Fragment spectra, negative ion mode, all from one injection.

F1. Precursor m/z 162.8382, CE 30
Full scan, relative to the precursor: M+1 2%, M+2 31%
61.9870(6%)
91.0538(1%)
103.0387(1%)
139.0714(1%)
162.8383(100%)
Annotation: Likely inorganic or metal-containing ion. A better scan would help confirm this. Estimated probability 0.77. Eluted at 106 s.

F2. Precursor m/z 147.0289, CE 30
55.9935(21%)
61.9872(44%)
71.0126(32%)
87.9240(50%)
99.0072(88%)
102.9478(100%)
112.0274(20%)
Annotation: Best ion formula, uncertain: C5H7O5-. Much of the strong signal is not assigned to this ion. The spectrum may be mixed. Eluted at 106 s.

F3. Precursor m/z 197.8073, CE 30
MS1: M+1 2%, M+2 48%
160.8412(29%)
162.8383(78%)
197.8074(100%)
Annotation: Likely inorganic or metal-containing ion. A better scan would help confirm this. Estimated probability 0.75. Eluted at 97 s.

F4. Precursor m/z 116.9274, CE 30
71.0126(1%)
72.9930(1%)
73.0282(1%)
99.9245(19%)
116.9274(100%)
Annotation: Likely inorganic or metal-containing ion. Estimated probability 0.65. Eluted at 107 s.

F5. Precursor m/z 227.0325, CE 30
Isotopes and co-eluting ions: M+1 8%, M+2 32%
99.0078(84%) C4H3O3-
111.0072(29%) C5H3O3-
112.9869(100%) C4HO4-
129.0186(29%) C5H5O4-
173.0085(18%)
Annotation: Ion C7H12ClO6-, likely [M+Cl]- of C7H12O6; structure open. Another ion of the same compound would help confirm this. Estimated probability 0.85. Eluted at 103 s.

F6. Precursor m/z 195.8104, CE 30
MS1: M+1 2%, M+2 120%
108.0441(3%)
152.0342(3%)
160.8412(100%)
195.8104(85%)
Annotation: Likely inorganic or metal-containing ion. Estimated probability 0.80. Eluted at 110 s.

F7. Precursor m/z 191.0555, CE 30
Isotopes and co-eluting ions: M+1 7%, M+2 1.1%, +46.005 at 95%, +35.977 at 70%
57.0332(26%) C3H5O-
58.9576(10%)
85.0282(20%) C4H5O2-
87.0075(36%) C3H3O3-
99.0079(10%) C4H3O3-
102.9476(100%)
111.0076(84%) C5H3O3-
129.0182(35%) C5H5O4-
141.0184(22%) C6H5O4-
146.9376(27%)
Annotation: Composition C7H11O6-; not identified further. Estimated probability 1.00. Eluted at 114 s.

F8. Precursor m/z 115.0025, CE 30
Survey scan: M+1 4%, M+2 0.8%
71.0125(100%) C3H3O2-
115.0026(10%) C4H3O4- (precursor)
Annotation: Tentatively Fumaric acid, O=C(O)C=CC(=O)O (C4H4O4, [M-H]-). A better scan would help confirm this. Estimated probability 0.62. Eluted at 105 s.
Ranked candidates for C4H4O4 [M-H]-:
Fumaric acid, O=C(O)C=CC(=O)O 0.62
not listed 0.38

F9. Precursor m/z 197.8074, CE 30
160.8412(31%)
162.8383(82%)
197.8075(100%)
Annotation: Likely inorganic or metal-containing ion. A better scan would help confirm this. Estimated probability 0.78. Eluted at 113 s.

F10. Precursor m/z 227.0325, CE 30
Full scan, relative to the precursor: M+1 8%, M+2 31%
54.9646(16%)
72.9919(25%) C2HO3-
99.0077(100%) C4H3O3-
111.0076(71%) C5H3O3-
112.9874(82%) C4HO4-
129.0188(21%) C5H5O4-
160.9987(17%) C6H6ClO3-
173.0088(26%)
180.8309(34%)
224.2507(16%)
Annotation: Ion C7H12ClO6-, likely [M+Cl]- of C7H12O6; structure open. Another ion of the same compound would help confirm this. Estimated probability 0.87. Eluted at 107 s.

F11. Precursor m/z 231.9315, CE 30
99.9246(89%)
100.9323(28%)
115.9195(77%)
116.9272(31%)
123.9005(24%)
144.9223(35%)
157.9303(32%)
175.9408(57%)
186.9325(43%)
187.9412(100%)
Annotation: Likely inorganic or metal-containing ion. Estimated probability 0.80. Eluted at 100 s.

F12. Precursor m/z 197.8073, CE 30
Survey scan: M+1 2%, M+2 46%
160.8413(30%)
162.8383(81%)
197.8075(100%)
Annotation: Likely inorganic or metal-containing ion. A better scan would help confirm this. Estimated probability 0.78. Eluted at 102 s.

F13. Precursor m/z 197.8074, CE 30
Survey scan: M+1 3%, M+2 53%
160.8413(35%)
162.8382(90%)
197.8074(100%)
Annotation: Likely inorganic or metal-containing ion. A better scan would help confirm this. Estimated probability 0.78. Eluted at 109 s.

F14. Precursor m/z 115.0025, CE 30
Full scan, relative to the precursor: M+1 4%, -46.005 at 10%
53.0153(19%)
71.0125(100%) C3H3O2-
78.0103(17%)
88.8849(16%)
97.9301(22%)
115.0021(21%) C4H3O4- (precursor)
Annotation: Best ion formula, uncertain: C4H3O4-. Estimated probability 0.51. Eluted at 112 s.

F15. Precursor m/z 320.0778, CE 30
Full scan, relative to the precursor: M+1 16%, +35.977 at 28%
132.0441(16%) C8H6NO-
146.0606(11%) C9H8NO-
158.0603(14%) C10H8NO-
160.0765(10%) C10H10NO-
172.0400(17%) C10H6NO2-
174.0552(22%) C10H8NO2-
184.0398(74%) C11H6NO2-
188.0715(21%) C11H10NO2-
202.0505(100%) C11H8NO3-
260.0565(50%) C13H10NO5-
Annotation: Best ion formula, uncertain: C15H14NO7-. Estimated probability 0.75. Eluted at 108 s.

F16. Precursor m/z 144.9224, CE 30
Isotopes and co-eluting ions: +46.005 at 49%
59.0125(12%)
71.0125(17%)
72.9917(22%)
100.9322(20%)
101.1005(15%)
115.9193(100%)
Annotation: Likely inorganic or metal-containing ion. A better scan would help confirm this. Estimated probability 0.78. Eluted at 99 s.

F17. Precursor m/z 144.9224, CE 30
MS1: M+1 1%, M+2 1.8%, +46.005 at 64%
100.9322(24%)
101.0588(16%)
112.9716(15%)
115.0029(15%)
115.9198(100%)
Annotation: Likely inorganic or metal-containing ion. Estimated probability 0.80. Eluted at 112 s.

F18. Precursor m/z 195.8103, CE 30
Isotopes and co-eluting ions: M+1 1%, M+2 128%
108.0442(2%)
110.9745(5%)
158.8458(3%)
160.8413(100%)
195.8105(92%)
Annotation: Likely inorganic or metal-containing ion. A better scan would help confirm this. Estimated probability 0.78. Eluted at 114 s.

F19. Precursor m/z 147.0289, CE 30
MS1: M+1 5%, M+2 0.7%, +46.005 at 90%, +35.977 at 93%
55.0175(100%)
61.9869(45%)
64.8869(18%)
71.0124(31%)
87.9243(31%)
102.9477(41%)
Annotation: Best ion formula, uncertain: C5H7O5-. A better scan would help confirm this. Much of the strong signal is not assigned to this ion. Eluted at 114 s.

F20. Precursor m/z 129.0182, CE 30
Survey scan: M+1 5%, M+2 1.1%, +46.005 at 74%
54.9139(22%)
57.0332(100%) C3H5O-
85.0279(34%) C4H5O2-
96.9037(23%)
129.0181(37%) C5H5O4- (precursor)
Annotation: Best ion formula, uncertain: C5H5O4-. Estimated probability 0.52. Eluted at 109 s.

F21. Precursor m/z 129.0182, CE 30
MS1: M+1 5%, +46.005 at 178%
57.0335(11%) C3H5O-
67.0177(13%) C4H3O-
85.0283(100%) C4H5O2-
118.9913(10%)
129.0186(19%) C5H5O4- (precursor)
Annotation: Best ion formula, uncertain: C5H5O4-. Estimated probability 0.90. Eluted at 103 s.

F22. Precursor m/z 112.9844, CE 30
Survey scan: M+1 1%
68.9944(100%) CF3-
97.9288(9%)
Annotation: [M-H]- of C2HF3O2, probably Trifluoroacetic acid, O=C(O)C(F)(F)F. Likely class: Carboxylic acids and derivatives. Estimated probability 0.82. Eluted at 112 s.
Ranked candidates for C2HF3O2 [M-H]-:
Trifluoroacetic acid, O=C(O)C(F)(F)F 0.82
not listed 0.18

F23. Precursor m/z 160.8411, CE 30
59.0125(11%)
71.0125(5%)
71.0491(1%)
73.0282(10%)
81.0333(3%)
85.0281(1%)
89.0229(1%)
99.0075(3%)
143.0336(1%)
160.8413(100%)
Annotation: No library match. No formula scored well. Eluted at 105 s.

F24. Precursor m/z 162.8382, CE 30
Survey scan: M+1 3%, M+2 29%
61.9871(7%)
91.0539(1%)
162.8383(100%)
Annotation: Likely inorganic or metal-containing ion. A better scan would help confirm this. Estimated probability 0.78. Eluted at 110 s.

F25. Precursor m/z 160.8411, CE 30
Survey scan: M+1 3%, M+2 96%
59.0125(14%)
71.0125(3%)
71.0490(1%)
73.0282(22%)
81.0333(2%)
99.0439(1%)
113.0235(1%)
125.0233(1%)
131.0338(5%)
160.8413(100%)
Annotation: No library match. No formula scored well. Eluted at 109 s.

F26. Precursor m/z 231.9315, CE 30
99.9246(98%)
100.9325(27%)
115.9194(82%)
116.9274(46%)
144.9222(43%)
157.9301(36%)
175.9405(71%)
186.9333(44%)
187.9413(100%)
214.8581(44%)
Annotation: Likely inorganic or metal-containing ion. Estimated probability 0.80. Eluted at 105 s.

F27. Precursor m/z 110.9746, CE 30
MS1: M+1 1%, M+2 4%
55.0174(1%)
79.9561(19%)
80.9637(4%) HO3S-
83.0127(4%)
95.9333(5%)
95.9510(5%)
110.9746(100%) CH3O4S- (precursor)
Annotation: [M-H]- of CH4O4S, probably Methyl bisulfate, COS(=O)(=O)O. Estimated probability 0.78. Eluted at 116 s.
Ranked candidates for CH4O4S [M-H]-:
Methyl bisulfate, COS(=O)(=O)O 0.78
not listed 0.22

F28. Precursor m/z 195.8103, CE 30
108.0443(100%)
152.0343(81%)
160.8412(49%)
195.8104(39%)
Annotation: Likely inorganic or metal-containing ion. A better scan would help confirm this. Estimated probability 0.78. The spectrum may be mixed. Eluted at 100 s.

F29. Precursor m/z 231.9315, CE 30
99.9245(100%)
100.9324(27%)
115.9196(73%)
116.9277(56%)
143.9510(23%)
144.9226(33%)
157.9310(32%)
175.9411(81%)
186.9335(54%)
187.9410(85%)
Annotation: Likely inorganic or metal-containing ion. Estimated probability 0.80. Eluted at 108 s.

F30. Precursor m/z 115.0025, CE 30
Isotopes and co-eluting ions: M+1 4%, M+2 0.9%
71.0125(100%) C3H3O2-
115.0025(11%) C4H3O4- (precursor)
Annotation: Best ion formula, uncertain: C4H3O4-. Estimated probability 0.77. Eluted at 102 s.
Ranked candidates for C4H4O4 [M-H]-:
Fumaric acid, O=C(O)C=CC(=O)O 0.34
not listed 0.66

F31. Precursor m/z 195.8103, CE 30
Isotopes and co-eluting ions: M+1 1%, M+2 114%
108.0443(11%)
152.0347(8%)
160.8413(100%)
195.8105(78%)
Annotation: Likely inorganic or metal-containing ion. Estimated probability 0.80. Eluted at 103 s.

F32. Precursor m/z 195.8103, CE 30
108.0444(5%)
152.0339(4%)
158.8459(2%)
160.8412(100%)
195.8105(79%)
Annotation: Likely inorganic or metal-containing ion. Estimated probability 0.80. Eluted at 106 s.

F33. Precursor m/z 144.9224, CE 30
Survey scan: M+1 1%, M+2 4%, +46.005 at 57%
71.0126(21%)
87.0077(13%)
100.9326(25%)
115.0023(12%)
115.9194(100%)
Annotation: Likely inorganic or metal-containing ion. Estimated probability 0.80. Eluted at 104 s.

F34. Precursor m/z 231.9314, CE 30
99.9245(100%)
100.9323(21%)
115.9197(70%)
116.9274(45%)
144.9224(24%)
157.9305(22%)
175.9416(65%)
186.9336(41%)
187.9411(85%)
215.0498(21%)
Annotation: Likely inorganic or metal-containing ion. Estimated probability 0.80. Eluted at 116 s.

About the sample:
Organism: Arabidopsis thaliana
Mass spectrometer: Thermo Q Exactive HF hybrid Orbitrap
Method: HILIC amide, negative mode
Material: plant tissue
Project: Arabidopsis Nit1 knockout metabolomics
